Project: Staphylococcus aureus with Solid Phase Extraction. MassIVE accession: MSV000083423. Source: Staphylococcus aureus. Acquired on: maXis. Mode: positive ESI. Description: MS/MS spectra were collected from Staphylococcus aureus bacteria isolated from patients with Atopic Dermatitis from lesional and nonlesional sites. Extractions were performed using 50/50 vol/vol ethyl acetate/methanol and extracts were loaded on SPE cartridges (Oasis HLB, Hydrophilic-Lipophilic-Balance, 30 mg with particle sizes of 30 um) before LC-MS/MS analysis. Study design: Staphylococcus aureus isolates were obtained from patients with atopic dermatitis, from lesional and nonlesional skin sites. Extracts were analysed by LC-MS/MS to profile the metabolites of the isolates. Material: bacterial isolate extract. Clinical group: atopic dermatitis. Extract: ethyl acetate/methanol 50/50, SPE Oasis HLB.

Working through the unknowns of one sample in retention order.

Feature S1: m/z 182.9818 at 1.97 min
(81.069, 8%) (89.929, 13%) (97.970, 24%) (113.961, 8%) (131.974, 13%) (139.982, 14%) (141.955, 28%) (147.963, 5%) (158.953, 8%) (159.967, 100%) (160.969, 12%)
Reads as inorganic or metal-containing ion.

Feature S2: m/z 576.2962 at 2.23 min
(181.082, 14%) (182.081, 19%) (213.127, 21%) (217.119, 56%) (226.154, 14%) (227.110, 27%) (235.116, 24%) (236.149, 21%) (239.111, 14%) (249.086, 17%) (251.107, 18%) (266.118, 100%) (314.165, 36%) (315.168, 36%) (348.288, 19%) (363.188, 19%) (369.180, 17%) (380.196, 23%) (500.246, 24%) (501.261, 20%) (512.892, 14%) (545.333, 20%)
Ranked ion formulas (unconfirmed): C27H46NO12+ 0.10. Neutral losses: C2H5NO2 to 501.261.

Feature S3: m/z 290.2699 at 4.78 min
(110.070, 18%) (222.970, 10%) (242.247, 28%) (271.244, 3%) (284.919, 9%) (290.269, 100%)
Ion formula probably C16H36NO3+.

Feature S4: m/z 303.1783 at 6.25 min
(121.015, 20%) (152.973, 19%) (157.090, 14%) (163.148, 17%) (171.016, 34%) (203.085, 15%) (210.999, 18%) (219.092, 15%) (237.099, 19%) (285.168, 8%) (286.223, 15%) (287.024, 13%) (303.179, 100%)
Neutral losses: H2O to 285.168. Low-mass fragments fit 163.148 C12H19+.

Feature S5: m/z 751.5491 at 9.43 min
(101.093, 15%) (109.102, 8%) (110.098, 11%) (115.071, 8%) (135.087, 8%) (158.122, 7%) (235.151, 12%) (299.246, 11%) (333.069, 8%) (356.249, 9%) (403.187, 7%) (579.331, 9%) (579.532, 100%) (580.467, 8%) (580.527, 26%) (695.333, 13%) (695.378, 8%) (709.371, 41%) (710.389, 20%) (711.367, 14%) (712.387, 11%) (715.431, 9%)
Ion formula probably C40H80O10P+.
Assigned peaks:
  579.532 = C37H71O4+
  235.151 = C11H23O5+
  109.102 = C8H13+
